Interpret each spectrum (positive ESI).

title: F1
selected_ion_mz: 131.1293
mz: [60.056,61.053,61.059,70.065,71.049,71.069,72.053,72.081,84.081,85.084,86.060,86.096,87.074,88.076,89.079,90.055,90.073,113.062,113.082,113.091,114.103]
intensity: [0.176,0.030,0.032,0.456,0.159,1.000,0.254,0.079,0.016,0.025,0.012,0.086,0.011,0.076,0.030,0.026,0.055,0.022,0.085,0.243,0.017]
The ion is C5H15N4+. tR 11.9 min.

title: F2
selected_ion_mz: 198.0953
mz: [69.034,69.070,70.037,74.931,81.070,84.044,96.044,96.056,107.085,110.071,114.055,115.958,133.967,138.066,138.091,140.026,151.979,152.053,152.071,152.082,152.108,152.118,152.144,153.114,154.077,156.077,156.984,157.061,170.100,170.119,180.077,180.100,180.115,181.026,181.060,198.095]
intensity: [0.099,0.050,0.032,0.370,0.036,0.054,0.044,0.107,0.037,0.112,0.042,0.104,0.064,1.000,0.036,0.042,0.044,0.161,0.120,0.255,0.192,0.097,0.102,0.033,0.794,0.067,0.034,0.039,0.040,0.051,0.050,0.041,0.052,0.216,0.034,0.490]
Losses from the precursor: C2H6O to 152.053. By mass alone: 84.044 C4H6NO+, 69.034 C4H5O+. tR 6.6 min.

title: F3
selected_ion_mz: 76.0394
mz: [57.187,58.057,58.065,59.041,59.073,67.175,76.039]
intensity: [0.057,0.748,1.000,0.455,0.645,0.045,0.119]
The ion is C2H6NO2+. Some main peaks are unassigned, so the spectrum may be mixed. tR 8.9 min.

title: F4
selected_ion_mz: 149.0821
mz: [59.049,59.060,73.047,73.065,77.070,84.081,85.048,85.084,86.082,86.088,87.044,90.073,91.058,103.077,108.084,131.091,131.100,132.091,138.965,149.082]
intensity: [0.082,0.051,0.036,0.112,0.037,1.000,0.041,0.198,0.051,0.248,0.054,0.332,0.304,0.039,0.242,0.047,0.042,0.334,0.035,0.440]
By mass alone: 87.044 C4H7O2+, 84.081 C5H10N+, 73.065 C4H9O+, 59.049 C3H7O+. Possible markers: 84.081 (lysine or pipecolate immonium). tR 12.6 min.

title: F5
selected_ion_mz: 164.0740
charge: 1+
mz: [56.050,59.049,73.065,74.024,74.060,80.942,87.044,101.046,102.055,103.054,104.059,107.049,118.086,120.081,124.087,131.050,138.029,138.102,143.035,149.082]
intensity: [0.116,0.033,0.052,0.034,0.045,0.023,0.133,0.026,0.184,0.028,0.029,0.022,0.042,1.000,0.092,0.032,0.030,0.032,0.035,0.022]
Best ion formula, uncertain: C6H14NO2S+. The call may need more than this one scan. tR 11.3 min.

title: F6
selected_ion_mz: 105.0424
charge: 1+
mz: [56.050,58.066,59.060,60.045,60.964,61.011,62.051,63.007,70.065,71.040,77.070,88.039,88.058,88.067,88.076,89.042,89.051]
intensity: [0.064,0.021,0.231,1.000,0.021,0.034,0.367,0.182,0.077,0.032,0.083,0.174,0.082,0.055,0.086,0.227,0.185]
By mass alone: 88.039 C3H6NO2+, 60.045 C2H6NO+, 56.050 C3H6N+. tR 7.2 min.

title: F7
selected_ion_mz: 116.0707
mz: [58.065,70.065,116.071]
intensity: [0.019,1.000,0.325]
Likely Proline, O=C(O)C1CCCN1 or a close isomer (C5H9NO2, [M+H]+). Class: Carboxylic acids and derivatives. (p = 0.84). tR 11.6 min.
Peaks:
116.071 C5H10NO2+ (precursor)
70.065 C4H8N+ (CH2O2 lost)
Structure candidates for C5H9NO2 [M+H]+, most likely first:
Proline, O=C(O)C1CCCN1, p=0.49
other, p=0.51

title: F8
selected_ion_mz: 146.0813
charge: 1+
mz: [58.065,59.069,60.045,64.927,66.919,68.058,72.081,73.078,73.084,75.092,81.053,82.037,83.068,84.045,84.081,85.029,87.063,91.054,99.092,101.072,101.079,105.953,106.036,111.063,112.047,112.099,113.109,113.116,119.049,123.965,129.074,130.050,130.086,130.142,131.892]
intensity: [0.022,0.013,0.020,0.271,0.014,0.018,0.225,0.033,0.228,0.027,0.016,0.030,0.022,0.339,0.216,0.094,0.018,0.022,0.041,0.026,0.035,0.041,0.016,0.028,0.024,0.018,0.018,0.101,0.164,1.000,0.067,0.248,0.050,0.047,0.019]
The ion is C6H12NO3+. Some main peaks are unassigned, so the spectrum may be mixed. tR 7.5 min.

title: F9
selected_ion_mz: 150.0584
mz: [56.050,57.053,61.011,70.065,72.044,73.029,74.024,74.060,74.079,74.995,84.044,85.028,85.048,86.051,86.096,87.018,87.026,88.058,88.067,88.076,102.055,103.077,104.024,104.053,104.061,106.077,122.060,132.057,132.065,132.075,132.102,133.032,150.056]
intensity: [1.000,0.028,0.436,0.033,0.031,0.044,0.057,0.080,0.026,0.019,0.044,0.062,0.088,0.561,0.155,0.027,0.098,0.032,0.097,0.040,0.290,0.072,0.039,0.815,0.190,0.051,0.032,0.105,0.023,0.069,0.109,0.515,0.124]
[M+H]+ of C5H11NO2S, probably Methionine, CSCCC(N)C(=O)O. (p = 0.73). tR 6.6 min.
Peaks:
133.032 C5H9O2S+ (NH3 lost)
104.053 C4H10NS+ (CH2O2 lost)
102.055 C4H8NO2+ (CH4S lost)
88.076 C4H10NO+ (CH2OS lost)
87.026 C4H7S+ (CH5NO2 lost)
86.096 C5H12N+ (O2S lost)
85.028 C4H5O2+ (CH7NS lost)
84.044 C4H6NO+ (CH6OS lost)
74.060 C3H8NO+ (C2H4OS lost)
74.024 C2H4NO2+ (C3H8S lost)
73.029 C3H5O2+ (C2H7NS lost)
61.011 C2H5S+ (C3H7NO2 lost)
56.050 C3H6N+ (C2H6O2S lost)
Structure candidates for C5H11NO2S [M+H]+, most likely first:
Methionine, CSCCC(N)C(=O)O, p=0.73
other, p=0.27

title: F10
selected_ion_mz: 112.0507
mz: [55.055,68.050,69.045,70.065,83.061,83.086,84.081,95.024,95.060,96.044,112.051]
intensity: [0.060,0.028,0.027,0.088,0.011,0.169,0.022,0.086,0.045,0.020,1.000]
The ion is C4H6N3O+. tR 6.8 min.

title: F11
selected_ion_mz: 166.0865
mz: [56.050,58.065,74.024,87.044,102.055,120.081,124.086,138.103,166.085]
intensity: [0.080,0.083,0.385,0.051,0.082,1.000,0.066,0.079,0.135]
[M+H]+ of C9H11NO2, probably Phenylalanine, NC(Cc1ccccc1)C(=O)O. Class: Carboxylic acids and derivatives. (p = 0.87). tR 8.7 min.
Peaks:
166.085 C9H12NO2+ (precursor)
120.081 C8H10N+ phenylalanine immonium
102.055 C4H8NO2+ (C5H4 lost)
87.044 C4H7O2+ (C5H5N lost)
74.024 C2H4NO2+ (C7H8 lost)
58.065 C3H8N+
56.050 C3H6N+
Structure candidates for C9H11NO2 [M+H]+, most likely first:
Phenylalanine, NC(Cc1ccccc1)C(=O)O, p=0.87
other, p=0.13

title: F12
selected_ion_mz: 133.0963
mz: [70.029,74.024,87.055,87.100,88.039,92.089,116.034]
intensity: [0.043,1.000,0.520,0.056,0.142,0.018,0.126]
Losses from the precursor: C2H7N to 88.039, C2H6O to 87.055, C3H9N to 74.024. By mass alone: 88.039 C3H6NO2+, 87.055 C3H7N2O+, 74.024 C2H4NO2+. tR 9.1 min.

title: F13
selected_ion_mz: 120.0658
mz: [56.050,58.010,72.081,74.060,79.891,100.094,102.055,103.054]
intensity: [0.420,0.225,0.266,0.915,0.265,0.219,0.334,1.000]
Tentatively threonine, CC(O)C(N)C(=O)O (C4H9NO3, [M+H]+). tR 6.3 min.

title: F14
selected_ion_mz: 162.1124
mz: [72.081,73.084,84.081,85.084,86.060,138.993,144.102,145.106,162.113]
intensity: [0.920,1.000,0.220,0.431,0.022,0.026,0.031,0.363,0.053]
The ion is C7H16NO3+. Some main peaks are unassigned, so the spectrum may be mixed. tR 12.5 min.

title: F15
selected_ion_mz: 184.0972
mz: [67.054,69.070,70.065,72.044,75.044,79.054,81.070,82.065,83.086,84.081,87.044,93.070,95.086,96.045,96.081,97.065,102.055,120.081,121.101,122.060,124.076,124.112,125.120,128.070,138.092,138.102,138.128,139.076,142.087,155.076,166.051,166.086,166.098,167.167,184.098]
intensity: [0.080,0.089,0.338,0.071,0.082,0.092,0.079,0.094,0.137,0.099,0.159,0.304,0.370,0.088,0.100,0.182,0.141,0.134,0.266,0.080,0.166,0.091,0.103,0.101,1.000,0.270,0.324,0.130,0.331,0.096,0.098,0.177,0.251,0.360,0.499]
Likely formula C9H13NO3 ([M+H]+, ion C9H14NO3+). (p = 0.82). tR 6.7 min.
Peaks:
184.098 C9H14NO3+ (precursor)
166.086 C9H12NO2+ (H2O lost)
142.087 C7H12NO2+ (C2H2O lost)
139.076 C8H11O2+ (CH3NO lost)
138.092 C8H12NO+ (CH2O2 lost)
128.070 C6H10NO2+ (C3H4O lost)
124.076 C7H10NO+ (C2H4O2 lost)
122.060 C7H8NO+ (C2H6O2 lost)
120.081 C8H10N+ (CH2O2 + H2O lost)
102.055 C4H8NO2+ (C5H6O lost)
97.065 C6H9O+ (C3H5NO2 lost)
96.081 C6H10N+ (C3H4O3 lost)
96.045 C5H6NO+ (C4H8O2 lost)
95.086 C7H11+ (C2H3NO3 lost)
93.070 C7H9+ (C2H5NO3 lost)
87.044 C4H7O2+ (C5H7NO lost)
84.081 C5H10N+
83.086 C6H11+
82.065 C5H8N+
81.070 C6H9+
79.054 C6H7+
75.044 C3H7O2+
72.044 C3H6NO+
70.065 C4H8N+
69.070 C5H9+
67.054 C5H7+

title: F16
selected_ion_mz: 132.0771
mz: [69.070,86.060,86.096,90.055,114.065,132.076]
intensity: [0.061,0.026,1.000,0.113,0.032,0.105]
The ion is C4H10N3O2+. Some main peaks are unassigned, so the spectrum may be mixed. tR 10.3 min.

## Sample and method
Organism: Mus musculus
Acquired on: Q Exactive
Method: Q Exactive; 13C6-glucose labelling
Material: bone marrow-derived macrophages
Dataset: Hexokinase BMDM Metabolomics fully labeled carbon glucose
Keywords: Hexokinase
